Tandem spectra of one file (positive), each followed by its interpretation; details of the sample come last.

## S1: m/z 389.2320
1. pk 135.043 6 [C8H7O2+]
2. pk 135.116 2
3. pk 153.054 2
4. pk 163.038 100 [C9H7O3+]
5. pk 164.042 11
6. pk 165.051 4
7. pk 181.049 45 [C9H9O4+]
8. pk 182.053 3
9. pk 189.163 5 [C14H21+]
10. pk 191.069 4 [C11H11O3+]
11. pk 191.178 9 [C14H23+]
12. pk 353.211 8 [C23H29O3+ (loss of 2 H2O)]
13. pk 371.222 18 [C23H31O4+ (loss of H2O)]
14. pk 372.226 5
What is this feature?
Tentatively Mer-NF5003E, CC1CCC2C(C)(C)C(O)CCC2(C)C12Cc1c(O)cc(CO)c(C=O)c1O2 or a related isomer (C23H32O5, [M+H]+). (p = 0.62). Eluted at 263 s.
Possible structures for C23H32O5 [M+H]+ (probability): Mer-NF5003E, CC1CCC2C(C)(C)C(O)CCC2(C)C12Cc1c(O)cc(CO)c(C=O)c1O2 (0.36); Myrothecisin D, CC1CCC2C(=CCC(O)C2(C)C)C1(C)Cc1c(O)cc(CO)c(C=O)c1O (0.19); CC1CCC2C(C)(C)C(O)CCC2(C)C12Cc1c(cc(CO)c(C=O)c1O)O2 (0.13); other (0.32)

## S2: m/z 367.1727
1. pk 97.067 4
2. pk 121.062 7 [C6H10NaO+]
3. pk 121.100 5 [C9H13+]
4. pk 123.042 17
5. pk 123.078 13 [C6H12NaO+]
6. pk 135.119 4
7. pk 147.115 7 [C11H15+]
8. pk 149.095 4 [C10H13O+]
9. pk 163.039 100 [C9H7O3+]
10. pk 165.049 4
11. pk 179.067 5 [C8H12NaO3+]
12. pk 179.105 4 [C11H15O2+]
13. pk 183.058 4
14. pk 209.080 10
15. pk 237.108 9
16. pk 353.208 5
17. pk 365.188 6
18. pk 365.223 6
What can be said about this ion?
Tentative composition C17H28NaO7+. This spectrum alone may not be enough to confirm it. (p = 0.70). Eluted at 263 s.

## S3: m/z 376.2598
1. pk 125.070 3 [C6H9N2O+]
2. pk 126.054 3 [C6H8NO2+]
3. pk 191.117 1 [C11H15N2O+]
4. pk 208.144 4 [C11H18N3O+]
5. pk 209.129 17 [C11H17N2O2+]
6. pk 210.124 2
7. pk 218.129 8 [C12H16N3O+]
8. pk 219.113 2 [C12H15N2O2+]
9. pk 274.191 2 [C16H24N3O+]
10. pk 275.176 11 [C16H23N2O2+]
11. pk 276.177 2
12. pk 292.202 29 [C16H26N3O2+ (loss of C5H8O)]
13. pk 293.189 16
14. pk 294.190 3
15. pk 302.186 32 [C17H24N3O2+ (loss of C4H10O)]
16. pk 303.189 7
17. pk 358.252 3
18. pk 376.260 100 [C21H34N3O3+ precursor]
Annotation?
[M+H]+ of C21H33N3O3, probably CC(C)(C)C(=O)Nc1cc(NC(=O)C(C)(C)C)cc(NC(=O)C(C)(C)C)c1. Class: Benzene and substituted derivatives. (p = 0.71). Eluted at 266 s.
Possible structures for C21H33N3O3 [M+H]+ (probability): CC(C)(C)C(=O)Nc1cc(NC(=O)C(C)(C)C)cc(NC(=O)C(C)(C)C)c1 (0.71); other (0.29)

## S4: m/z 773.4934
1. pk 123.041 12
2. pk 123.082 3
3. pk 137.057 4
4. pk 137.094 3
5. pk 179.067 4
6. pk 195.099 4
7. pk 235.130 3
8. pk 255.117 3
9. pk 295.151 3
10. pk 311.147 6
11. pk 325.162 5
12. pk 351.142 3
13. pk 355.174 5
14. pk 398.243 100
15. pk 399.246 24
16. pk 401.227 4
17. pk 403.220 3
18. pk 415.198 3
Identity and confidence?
Tentatively CC(C)(C)C(=O)Nc1cc(NC(=O)C(C)(C)C)cc(NC(=O)C(C)(C)C)c1 (C21H33N3O3, [2M+Na]+). Another ion of the same compound would help confirm this. (p = 0.61). Eluted at 267 s.

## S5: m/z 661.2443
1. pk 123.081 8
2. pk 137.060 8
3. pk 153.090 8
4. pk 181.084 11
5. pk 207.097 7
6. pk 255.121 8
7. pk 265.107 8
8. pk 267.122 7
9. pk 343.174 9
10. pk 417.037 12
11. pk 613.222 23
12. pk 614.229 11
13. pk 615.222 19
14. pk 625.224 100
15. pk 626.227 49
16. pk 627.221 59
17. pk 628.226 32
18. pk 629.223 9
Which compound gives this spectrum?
Precursor loses 2 H2O to 625.224. Fragments with one fitting formula: 123.081 C8H11O+. Eluted at 275 s.

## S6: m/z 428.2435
1. pk 95.084 13 [C7H11+]
2. pk 109.102 9
3. pk 178.050 100 [C9H8NO3+]
4. pk 179.053 13
5. pk 187.075 12 [C12H11O2+]
6. pk 189.162 16
7. pk 190.049 12 [C10H8NO3+]
8. pk 191.180 18 [C14H23+]
9. pk 202.050 18 [C11H8NO3+]
10. pk 216.065 80 [C12H10NO3+]
11. pk 217.066 9
12. pk 218.080 22 [C12H12NO3+]
13. pk 230.080 15 [C13H12NO3+]
14. pk 244.096 16 [C14H14NO3+]
15. pk 258.112 25 [C15H16NO3+]
16. pk 300.158 7 [C18H22NO3+]
17. pk 368.224 45
18. pk 369.228 8
Annotation?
[M+H]+ of C25H33NO5; probably Stachybomycin E, CC(=O)OC1CCC2(C)C(CCC(C)C23Cc2c(O)cc4c(c2O3)CN=C4O)C1(C)C or a near isomer. Class: Isoindoles and derivatives. (p = 0.77). Eluted at 276 s.

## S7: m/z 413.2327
1. pk 133.100 2
2. pk 135.045 2
3. pk 163.039 100 [C9H7O3+]
4. pk 164.042 10
5. pk 165.052 4
6. pk 191.179 6 [C14H23+]
7. pk 353.213 14 [C23H29O3+ (loss of C2H4O2)]
8. pk 354.214 4
9. pk 413.233 22 [C25H33O5+ precursor]
Identity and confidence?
Tentatively Stachybotrysin B, CC(=O)OC1CCC2(C)C(CCC(C)C23Cc2c(O)cc(CO)c(C=O)c2O3)C1(C)C or a related isomer (C25H34O6, [M+H-H2O]+). (p = 0.61). Eluted at 287 s.
Possible structures for C25H34O6 [M+H-H2O]+ (probability): Stachybotrysin B, CC(=O)OC1CCC2(C)C(CCC(C)C23Cc2c(O)cc(CO)c(C=O)c2O3)C1(C)C (0.06); Myrothecisin C, CC(=O)OC1CC=C2C(CCC(C)C2(C)Cc2c(O)cc(CO)c(C=O)c2O)C1(C)C (0.05); other (0.89)

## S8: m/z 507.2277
1. pk 105.033 48 [C7H5O+ benzoyl]
2. pk 106.036 8
3. pk 117.070 18 [C9H9+]
4. pk 118.072 8
5. pk 119.085 6 [C9H11+]
6. pk 123.080 7 [C8H11O+]
7. pk 134.098 7
8. pk 209.075 7
9. pk 224.106 16 [C15H14NO+]
10. pk 238.123 100 [C16H16NO+]
11. pk 239.127 24
12. pk 256.132 11 [C16H18NO2+]
13. pk 293.138 6
14. pk 393.147 6 [C27H21O3+]
15. pk 416.200 14 [C30H26NO+ (loss of C2H5NO3)]
16. pk 417.198 13
17. pk 418.199 13 [C26H28NO4+ (loss of C6H3N)]
18. pk 505.316 9
What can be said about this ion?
[M+H]+ of C32H30N2O4, probably Asperphenamate, O=C(NC(COC(=O)C(Cc1ccccc1)NC(=O)c1ccccc1)Cc1ccccc1)c1ccccc1. Class: Carboxylic acids and derivatives. (p = 0.78). Eluted at 299 s.
Possible structures for C32H30N2O4 [M+H]+ (probability): Asperphenamate, O=C(NC(COC(=O)C(Cc1ccccc1)NC(=O)c1ccccc1)Cc1ccccc1)c1ccccc1 (0.78); Aurantiamide benzoate, O=C(NC(Cc1ccccc1)C(=O)NC(COC(=O)c1ccccc1)Cc1ccccc1)c1ccccc1 (0.12); other (0.10)

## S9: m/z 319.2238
1. pk 95.085 6 [C7H11+]
2. pk 97.064 11 [C6H9O+]
3. pk 111.042 7
4. pk 111.080 7 [C7H11O+]
5. pk 125.093 6
6. pk 137.059 72
7. pk 138.061 10
8. pk 157.017 7
9. pk 163.038 6 [C9H7O3+]
10. pk 163.072 9
11. pk 165.054 47 [C9H9O3+]
12. pk 166.055 7
13. pk 177.056 12
14. pk 181.049 8
15. pk 193.051 14
16. pk 271.169 6 [C18H23O2+ (loss of C2H8O)]
17. pk 282.322 14
18. pk 319.225 100 [C20H31O3+ precursor]
What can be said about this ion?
Tentative composition C20H31O3+. (p = 0.76). Eluted at 301 s.

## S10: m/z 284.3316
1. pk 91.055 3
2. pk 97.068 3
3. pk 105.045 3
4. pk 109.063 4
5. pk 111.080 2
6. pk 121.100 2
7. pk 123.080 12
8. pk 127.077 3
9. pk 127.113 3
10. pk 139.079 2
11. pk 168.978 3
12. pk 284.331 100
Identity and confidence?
Tentative composition C19H42N+. Eluted at 309 s.

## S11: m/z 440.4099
1. pk 81.069 7 [C6H9+]
2. pk 102.091 12
3. pk 119.085 7 [C9H11+]
4. pk 123.041 15
5. pk 123.079 14
6. pk 123.115 14
7. pk 137.057 7
8. pk 179.102 8
9. pk 181.082 8
10. pk 193.081 13
11. pk 195.101 8
12. pk 267.122 12
13. pk 283.263 80 [C18H35O2+]
14. pk 300.292 22
15. pk 301.296 7
16. pk 340.322 100 [C21H42NO2+]
17. pk 341.323 34
18. pk 440.413 41 [C27H54NO3+ precursor]
Best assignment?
Tentative composition C27H54NO3+. A better scan would help confirm this. (p = 0.80). Eluted at 314 s.

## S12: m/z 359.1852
1. pk 95.084 19
2. pk 97.066 14 [C6H9O+]
3. pk 123.082 13
4. pk 137.095 14 [C9H13O+]
5. pk 163.039 13 [C9H7O3+]
6. pk 177.055 29 [C10H9O3+]
7. pk 191.035 19
8. pk 209.078 14
9. pk 242.133 13
10. pk 255.099 33
11. pk 299.165 100 [C19H23O3+ (loss of C2H4O2)]
12. pk 300.169 14
13. pk 313.108 13
14. pk 313.141 33 [C19H21O4+ (loss of C2H6O)]
15. pk 326.078 17
16. pk 327.084 20
17. pk 341.100 14
18. pk 357.135 32
What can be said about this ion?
Tentative composition C21H27O5+. (p = 0.57). Eluted at 315 s.

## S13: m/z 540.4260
1. pk 102.091 9 [C5H12NO+]
2. pk 123.042 6
3. pk 123.116 17 [C9H15+]
4. pk 137.057 4
5. pk 163.073 4
6. pk 165.055 3
7. pk 181.085 5
8. pk 193.085 5 [C11H13O3+]
9. pk 209.079 3
10. pk 283.263 35 [C18H35O2+]
11. pk 284.266 7
12. pk 340.321 100 [C21H42NO2+]
13. pk 341.326 22
14. pk 366.339 5
15. pk 436.285 12
16. pk 437.291 6
17. pk 482.294 4
18. pk 540.428 20 [C31H58NO6+ precursor]
Which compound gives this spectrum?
Likely formula C31H57NO6 ([M+H]+, ion C31H58NO6+). Class: Fatty Acyls. (p = 0.77). Eluted at 319 s.
Possible structures for C31H57NO6 [M+H]+ (probability): CCCCCCCCCCCCCCCC(=O)OCCN1C(C)(C)CC(OC(=O)CCC(=O)O)CC1(C)C (in silico) (0.23); other (0.77)

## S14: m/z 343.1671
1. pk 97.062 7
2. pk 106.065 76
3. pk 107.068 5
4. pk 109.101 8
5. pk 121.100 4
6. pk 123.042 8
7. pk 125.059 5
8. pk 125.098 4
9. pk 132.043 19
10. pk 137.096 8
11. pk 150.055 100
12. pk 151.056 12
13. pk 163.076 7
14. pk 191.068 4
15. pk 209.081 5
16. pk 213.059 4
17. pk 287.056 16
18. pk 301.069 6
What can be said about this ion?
Fragments with one fitting formula: 137.096 C9H13O+, 109.101 C8H13+, 106.065 C7H8N+. Eluted at 323 s.

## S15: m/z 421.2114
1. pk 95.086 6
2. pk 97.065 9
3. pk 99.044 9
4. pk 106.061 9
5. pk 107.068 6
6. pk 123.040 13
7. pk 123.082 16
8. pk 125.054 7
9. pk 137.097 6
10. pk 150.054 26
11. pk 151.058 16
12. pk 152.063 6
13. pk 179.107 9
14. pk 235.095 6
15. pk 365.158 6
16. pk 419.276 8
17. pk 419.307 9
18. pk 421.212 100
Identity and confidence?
Tentative composition C23H30N2NaO4+. Another ion of the same compound would help confirm this. Eluted at 323 s.

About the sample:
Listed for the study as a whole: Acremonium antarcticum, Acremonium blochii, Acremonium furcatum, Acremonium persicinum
MS platform: impact HD
Preparation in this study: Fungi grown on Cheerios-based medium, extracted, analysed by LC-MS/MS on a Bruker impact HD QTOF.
Medium: Cheerios-based medium
Method: LC-MS/MS, Bruker impact HD
Project: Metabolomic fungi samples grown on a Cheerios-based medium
Keywords: Metabolomic, fungi, Microbes, Cheerios
